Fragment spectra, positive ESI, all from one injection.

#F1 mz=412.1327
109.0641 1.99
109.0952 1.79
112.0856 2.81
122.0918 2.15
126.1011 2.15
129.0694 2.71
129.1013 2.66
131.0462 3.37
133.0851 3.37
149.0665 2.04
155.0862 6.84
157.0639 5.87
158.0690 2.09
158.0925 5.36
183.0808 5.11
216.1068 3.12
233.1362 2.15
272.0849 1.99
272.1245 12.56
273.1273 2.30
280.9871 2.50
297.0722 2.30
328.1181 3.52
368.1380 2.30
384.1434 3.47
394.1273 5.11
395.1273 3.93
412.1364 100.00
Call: Ion C20H23NNaO7+, likely [M+Na]+ of C20H23NO7; structure open. This scan alone may not settle the call. (p = 0.85). tR 7.5 min.
Peaks:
- 109.0641 C7H9O+
- 122.0918 C6H13NNa+
- 129.0694 C10H9+
- 131.0462 C7H8NaO+
- 133.0851 C6H13O3+
- 155.0862 C12H11+
- 157.0639 C11H9O+
- 158.0925 C9H13NNa+
- 183.0808 C13H11O+
- 328.1181 C18H18NO5+ (loss of C2H5NaO2)
- 384.1434 C19H23NNaO6+ (loss of CO)
- 394.1273 C20H21NNaO6+ (loss of H2O)
- 412.1364 C20H23NNaO7+ precursor
Structure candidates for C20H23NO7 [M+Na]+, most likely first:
- AI-77-F, CC(C)CC(NC(=O)C(O)C1C=CC(=O)O1)C1Cc2cccc(O)c2C(=O)O1 (0.48)
- other (0.52)

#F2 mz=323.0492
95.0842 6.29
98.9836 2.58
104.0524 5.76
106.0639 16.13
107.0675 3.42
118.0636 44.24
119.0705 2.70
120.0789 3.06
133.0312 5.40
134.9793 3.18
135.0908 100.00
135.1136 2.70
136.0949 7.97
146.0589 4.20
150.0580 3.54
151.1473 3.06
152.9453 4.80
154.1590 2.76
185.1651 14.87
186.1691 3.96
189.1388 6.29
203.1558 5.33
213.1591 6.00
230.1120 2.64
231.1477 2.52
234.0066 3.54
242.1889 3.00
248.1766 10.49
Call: Ranked ion formulas (unconfirmed): C14H15N2O3S2+ 0.23. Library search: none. tR 8.0 min.

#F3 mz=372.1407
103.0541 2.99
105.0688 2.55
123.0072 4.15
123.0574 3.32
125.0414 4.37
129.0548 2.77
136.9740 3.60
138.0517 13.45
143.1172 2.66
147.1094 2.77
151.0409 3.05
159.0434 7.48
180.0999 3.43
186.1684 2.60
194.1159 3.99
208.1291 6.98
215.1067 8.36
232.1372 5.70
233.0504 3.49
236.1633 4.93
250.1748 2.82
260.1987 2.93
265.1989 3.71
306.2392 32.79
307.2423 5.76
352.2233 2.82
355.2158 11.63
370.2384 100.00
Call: Ion formula C20H22NO6+; adduct and structure open. Another ion of the same compound would help confirm this. Some main peaks are unassigned, so the spectrum may be mixed. tR 7.5 min.

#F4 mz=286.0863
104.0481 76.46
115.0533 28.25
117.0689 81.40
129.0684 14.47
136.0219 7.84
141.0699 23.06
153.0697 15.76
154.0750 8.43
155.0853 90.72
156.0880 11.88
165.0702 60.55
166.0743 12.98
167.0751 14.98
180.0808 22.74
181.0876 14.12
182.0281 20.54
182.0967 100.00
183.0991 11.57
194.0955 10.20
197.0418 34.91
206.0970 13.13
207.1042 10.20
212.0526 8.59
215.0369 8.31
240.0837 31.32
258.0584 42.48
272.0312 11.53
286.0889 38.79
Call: Ranked ion formulas (unconfirmed): C16H16NO2S+ 0.57. The first would be C16H15NO2S as [M+H]+. Assuming C16H16NO2S+: assigned ions: 258.0584 C14H12NO2S+, 240.0837 C15H14NS+, 212.0526 C13H10NS+, 197.0418 C13H9S+, 194.0955 C14H12N+, 182.0281 C8H8NO2S+, 180.0808 C13H10N+, 165.0702 C13H9+, 155.0853 C12H11+, 153.0697 C12H9+, 141.0699 C11H9+, 136.0219 C7H6NS+, 129.0684 C10H9+, 117.0689 C9H9+, 115.0533 C9H7+, 104.0481 C7H6N+. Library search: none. tR 7.3 min.

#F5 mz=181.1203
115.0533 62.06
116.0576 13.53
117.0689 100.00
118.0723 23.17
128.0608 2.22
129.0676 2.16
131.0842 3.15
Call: Ion C11H17O2+, likely [M+H]+ of C11H16O2; structure open. (p = 0.89). tR 7.4 min.
Peaks:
- 115.0533 C9H7+ (loss of C2H10O2)
- 117.0689 C9H9+ (loss of C2H8O2)
Structure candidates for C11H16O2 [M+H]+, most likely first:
- 3-(4-methylphenyl)butane-1,3-diol, Cc1ccc(C(C)(O)CCO)cc1 (0.14)
- other (0.86)

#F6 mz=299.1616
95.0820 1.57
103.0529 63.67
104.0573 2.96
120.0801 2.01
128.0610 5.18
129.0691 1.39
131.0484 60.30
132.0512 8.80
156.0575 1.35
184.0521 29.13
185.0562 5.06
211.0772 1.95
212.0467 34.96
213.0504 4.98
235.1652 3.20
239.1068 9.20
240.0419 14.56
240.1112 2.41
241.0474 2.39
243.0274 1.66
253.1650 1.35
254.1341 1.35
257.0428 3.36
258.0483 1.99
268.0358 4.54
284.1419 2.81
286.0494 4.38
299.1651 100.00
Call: Reads as calcium adduct ion (CaC13H27N2O3+). (p = 0.62). tR 7.6 min.

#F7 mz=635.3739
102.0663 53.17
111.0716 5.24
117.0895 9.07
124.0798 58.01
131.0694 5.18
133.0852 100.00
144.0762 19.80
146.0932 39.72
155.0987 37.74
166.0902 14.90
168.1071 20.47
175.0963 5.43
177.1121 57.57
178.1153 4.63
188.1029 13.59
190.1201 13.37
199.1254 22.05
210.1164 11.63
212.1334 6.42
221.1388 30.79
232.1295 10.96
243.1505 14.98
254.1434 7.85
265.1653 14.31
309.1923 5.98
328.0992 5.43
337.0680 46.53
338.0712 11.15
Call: [M+H]+ of C28H58O15; probably HO-PEG14-OH, OCCOCCOCCOCCOCCOCCOCCOCCOCCOCCOCCOCCOCCOCCO or a near isomer. Likely class: Organooxygen compounds. (p = 0.87). tR 7.6 min.
Peaks:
- 117.0895 C6H13O2+
- 131.0694 C6H11O3+
- 133.0852 C6H13O3+
- 175.0963 C8H15O4+
- 177.1121 C8H17O4+
- 221.1388 C10H21O5+
- 265.1653 C12H25O6+
- 309.1923 C14H29O7+
Structure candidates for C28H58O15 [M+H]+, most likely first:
- HO-PEG14-OH, OCCOCCOCCOCCOCCOCCOCCOCCOCCOCCOCCOCCOCCOCCO (0.48)
- other (0.52)

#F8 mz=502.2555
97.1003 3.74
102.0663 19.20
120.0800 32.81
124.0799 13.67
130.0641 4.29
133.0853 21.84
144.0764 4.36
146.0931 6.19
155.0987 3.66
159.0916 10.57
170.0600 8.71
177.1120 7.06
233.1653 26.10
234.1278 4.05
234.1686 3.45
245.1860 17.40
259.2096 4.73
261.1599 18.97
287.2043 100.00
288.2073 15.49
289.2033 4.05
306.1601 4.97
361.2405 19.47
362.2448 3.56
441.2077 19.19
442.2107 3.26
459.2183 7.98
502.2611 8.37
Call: Tentative composition C26H36N3O7+. Another ion of the same compound would help confirm this. (p = 0.60). tR 7.1 min.
Peaks:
- 102.0663 C3H8N3O+
- 120.0800 C8H10N+
- 130.0641 C9H8N+
- 144.0764 C5H10N3O2+
- 159.0916 C10H11N2+
- 170.0600 C11H8NO+
- 233.1653 C14H21N2O+
- 234.1278 C17H16N+
- 306.1601 C19H20N3O+

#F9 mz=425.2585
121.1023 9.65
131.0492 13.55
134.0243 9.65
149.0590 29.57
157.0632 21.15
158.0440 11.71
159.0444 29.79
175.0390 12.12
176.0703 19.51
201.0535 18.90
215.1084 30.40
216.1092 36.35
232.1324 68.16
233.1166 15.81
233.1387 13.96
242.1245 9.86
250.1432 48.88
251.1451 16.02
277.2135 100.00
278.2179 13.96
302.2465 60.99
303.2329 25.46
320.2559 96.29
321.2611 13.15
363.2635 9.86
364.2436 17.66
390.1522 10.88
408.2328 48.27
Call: Precursor loses NH3 to 408.2328. By mass alone: 121.1023 C9H13+. Ranked ion formulas (unconfirmed): C22H37N2O6+ 0.36. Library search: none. tR 7.8 min.

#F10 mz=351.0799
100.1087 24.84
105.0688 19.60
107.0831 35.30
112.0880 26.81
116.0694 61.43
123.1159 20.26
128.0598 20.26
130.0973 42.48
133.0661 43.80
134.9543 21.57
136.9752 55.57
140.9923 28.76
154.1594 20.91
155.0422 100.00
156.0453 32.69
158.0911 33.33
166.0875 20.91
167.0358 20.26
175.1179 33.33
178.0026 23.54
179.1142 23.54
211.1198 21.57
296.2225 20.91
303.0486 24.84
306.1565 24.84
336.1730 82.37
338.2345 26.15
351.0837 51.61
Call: Ion formula C18H16NaO6+; adduct and structure open. Another ion of the same compound would help confirm this. Some main peaks are unassigned, so the spectrum may be mixed. tR 7.7 min.

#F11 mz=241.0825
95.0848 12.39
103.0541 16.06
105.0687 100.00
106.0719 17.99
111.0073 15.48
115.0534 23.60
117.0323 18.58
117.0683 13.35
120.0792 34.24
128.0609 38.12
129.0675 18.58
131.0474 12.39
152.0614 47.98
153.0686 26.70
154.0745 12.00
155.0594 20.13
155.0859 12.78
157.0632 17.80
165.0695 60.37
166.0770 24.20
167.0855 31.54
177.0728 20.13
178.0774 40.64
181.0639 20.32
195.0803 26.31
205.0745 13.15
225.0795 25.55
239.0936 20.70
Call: Precursor loses C2H4O2 to 181.0639. Ranked ion formulas (unconfirmed): C15H13O3+ 0.60. Assuming C15H13O3+: fragments: 195.0803 C14H11O+, 181.0639 C13H9O+, 167.0855 C13H11+, 165.0695 C13H9+, 157.0632 C11H9O+, 155.0859 C12H11+, 153.0686 C12H9+, 131.0474 C9H7O+, 129.0675 C10H9+, 117.0683 C9H9+, 117.0323 C8H5O+, 115.0534 C9H7+, 111.0073 C5H3O3+, 105.0687 C8H9+, 103.0541 C8H7+. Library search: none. tR 8.1 min.

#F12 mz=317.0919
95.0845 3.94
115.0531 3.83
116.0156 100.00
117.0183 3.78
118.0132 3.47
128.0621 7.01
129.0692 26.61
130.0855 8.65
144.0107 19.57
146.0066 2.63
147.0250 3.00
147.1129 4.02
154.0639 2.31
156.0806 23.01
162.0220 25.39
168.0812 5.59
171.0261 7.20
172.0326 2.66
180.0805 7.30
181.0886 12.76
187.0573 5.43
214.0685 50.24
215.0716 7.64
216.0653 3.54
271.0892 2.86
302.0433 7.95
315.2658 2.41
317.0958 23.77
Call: Ranked ion formulas (unconfirmed): C16H17N2O3S+ 0.67. The first would be C16H16N2O3S as [M+H]+. Assuming C16H17N2O3S+: fragments: 214.0685 C13H12NS+, 187.0573 C12H11S+, 180.0805 C13H10N+, 171.0261 C11H7S+, 162.0220 C5H8NO3S+, 156.0806 C11H10N+, 144.0107 C5H6NO2S+, 130.0855 C6H12NO2+, 129.0692 C10H9+, 116.0156 C4H6NOS+. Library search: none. tR 7.5 min.

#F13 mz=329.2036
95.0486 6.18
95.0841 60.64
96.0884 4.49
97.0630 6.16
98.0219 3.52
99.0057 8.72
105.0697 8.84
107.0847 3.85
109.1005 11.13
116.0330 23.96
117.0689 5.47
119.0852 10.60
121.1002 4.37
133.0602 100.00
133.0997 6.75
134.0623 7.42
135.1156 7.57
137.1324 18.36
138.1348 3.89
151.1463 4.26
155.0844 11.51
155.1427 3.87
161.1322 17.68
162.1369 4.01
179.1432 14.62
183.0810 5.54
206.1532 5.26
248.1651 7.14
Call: By mass alone: 137.1324 C10H17+, 116.0330 C4H6NO3+. Ranked ion formulas (unconfirmed): C16H29N2O5+ 0.31. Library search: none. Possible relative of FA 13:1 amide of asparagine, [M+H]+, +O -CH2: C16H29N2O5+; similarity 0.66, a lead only. tR 7.3 min.

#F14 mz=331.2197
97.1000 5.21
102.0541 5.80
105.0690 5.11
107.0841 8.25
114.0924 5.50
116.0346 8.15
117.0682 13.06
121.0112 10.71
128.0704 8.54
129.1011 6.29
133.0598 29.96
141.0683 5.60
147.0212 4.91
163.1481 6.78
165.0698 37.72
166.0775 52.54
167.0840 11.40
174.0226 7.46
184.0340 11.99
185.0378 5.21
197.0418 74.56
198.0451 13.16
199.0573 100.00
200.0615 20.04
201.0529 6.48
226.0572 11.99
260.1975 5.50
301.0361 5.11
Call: Ion formula C16H31N2O5+; adduct and structure open. This scan alone may not settle the call. Some main peaks are unassigned, so the spectrum may be mixed. tR 7.9 min.

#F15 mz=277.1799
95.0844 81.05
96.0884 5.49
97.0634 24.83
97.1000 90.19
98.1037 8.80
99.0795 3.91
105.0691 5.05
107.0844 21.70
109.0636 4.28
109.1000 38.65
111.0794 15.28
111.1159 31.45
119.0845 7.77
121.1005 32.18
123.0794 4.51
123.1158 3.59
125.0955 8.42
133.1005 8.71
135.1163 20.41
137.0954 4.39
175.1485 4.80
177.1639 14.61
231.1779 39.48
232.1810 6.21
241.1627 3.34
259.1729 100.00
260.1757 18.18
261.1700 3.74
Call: Ion C14H29O3S+, likely [M+H]+ of C14H28O3S; structure open. This scan alone may not settle the call. (p = 0.87). tR 7.6 min.
Peaks:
- 95.0844 C7H11+
- 97.0634 C6H9O+
- 97.1000 C7H13+
- 105.0691 C8H9+
- 107.0844 C8H11+
- 109.0636 C7H9O+
- 109.1000 C8H13+
- 111.0794 C7H11O+
- 111.1159 C8H15+
- 119.0845 C9H11+
- 121.1005 C9H13+
- 123.0794 C8H11O+
- 125.0955 C8H13O+
- 133.1005 C10H13+
- 135.1163 C10H15+
- 137.0954 C9H13O+
- 177.1639 C13H21+
- 231.1779 C13H27OS+ (loss of CH2O2)
- 259.1729 C14H27O2S+ (loss of H2O)

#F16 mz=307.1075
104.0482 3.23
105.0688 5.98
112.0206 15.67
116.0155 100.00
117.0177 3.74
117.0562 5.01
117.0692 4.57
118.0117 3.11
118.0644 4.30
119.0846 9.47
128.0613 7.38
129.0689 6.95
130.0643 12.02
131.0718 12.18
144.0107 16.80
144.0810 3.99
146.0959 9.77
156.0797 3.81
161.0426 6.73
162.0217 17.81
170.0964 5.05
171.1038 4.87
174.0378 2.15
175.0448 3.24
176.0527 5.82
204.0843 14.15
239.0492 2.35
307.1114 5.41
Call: Ranked ion formulas (unconfirmed): C15H19N2O3S+ 0.15. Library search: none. tR 7.8 min.

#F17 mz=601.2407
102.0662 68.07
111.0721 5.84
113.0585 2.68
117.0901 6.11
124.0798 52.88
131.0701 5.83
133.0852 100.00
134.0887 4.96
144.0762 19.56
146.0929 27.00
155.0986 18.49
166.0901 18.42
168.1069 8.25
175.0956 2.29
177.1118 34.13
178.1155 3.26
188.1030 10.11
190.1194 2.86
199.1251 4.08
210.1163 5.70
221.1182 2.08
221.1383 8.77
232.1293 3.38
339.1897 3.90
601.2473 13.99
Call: Tentative composition C26H42NaO14+. Another ion of the same compound would help confirm this. (p = 0.58). tR 7.1 min.
Peaks:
- 117.0901 C6H13O2+
- 131.0701 C6H11O3+
- 133.0852 C6H13O3+
- 177.1118 C8H17O4+
- 221.1383 C10H21O5+
- 601.2473 C26H42NaO14+ precursor

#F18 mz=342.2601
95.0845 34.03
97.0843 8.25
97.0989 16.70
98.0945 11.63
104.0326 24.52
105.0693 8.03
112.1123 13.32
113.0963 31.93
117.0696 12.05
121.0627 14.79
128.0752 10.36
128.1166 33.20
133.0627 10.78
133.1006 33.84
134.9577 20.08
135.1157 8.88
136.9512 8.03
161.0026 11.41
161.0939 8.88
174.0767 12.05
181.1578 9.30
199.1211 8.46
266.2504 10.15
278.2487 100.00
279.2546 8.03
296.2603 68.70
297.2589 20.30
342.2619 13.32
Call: Tentative composition C19H36NO4+. (p = 0.80). tR 7.8 min.
Peaks:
- 95.0845 C7H11+
- 97.0989 C7H13+
- 98.0945 C6H12N+
- 104.0326 C3H6NO3+
- 105.0693 C8H9+
- 112.1123 C7H14N+
- 113.0963 C7H13O+
- 117.0696 C9H9+
- 121.0627 C8H9O+
- 133.0627 C9H9O+
- 133.1006 C10H13+
- 135.1157 C10H15+
- 161.0939 C11H13O+
- 174.0767 C7H12NO4+
- 181.1578 C12H21O+
- 278.2487 C18H32NO+ (loss of CH2O2 + H2O)
- 342.2619 C19H36NO4+ precursor

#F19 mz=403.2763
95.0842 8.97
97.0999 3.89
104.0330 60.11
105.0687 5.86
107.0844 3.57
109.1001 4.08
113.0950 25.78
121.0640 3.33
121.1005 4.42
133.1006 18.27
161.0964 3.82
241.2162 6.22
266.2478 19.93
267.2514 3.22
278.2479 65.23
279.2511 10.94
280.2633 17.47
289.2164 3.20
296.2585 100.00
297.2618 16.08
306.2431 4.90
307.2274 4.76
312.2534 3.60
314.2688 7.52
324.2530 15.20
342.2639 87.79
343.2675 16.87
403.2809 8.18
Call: By mass alone: 104.0330 C3H6NO3+. Ranked ion formulas (unconfirmed): C20H39N2O6+ 0.16. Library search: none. tR 7.8 min.

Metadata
Source: Photorhabdus or Xenorhabdus
Mass spectrometer: impact
Preparation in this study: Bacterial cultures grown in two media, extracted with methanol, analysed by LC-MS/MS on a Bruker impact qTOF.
Method: Bruker impact qTOF LC-MS/MS
Extract: methanol
Material: bacterial culture extract
Study: PhotoXeno Thai screen
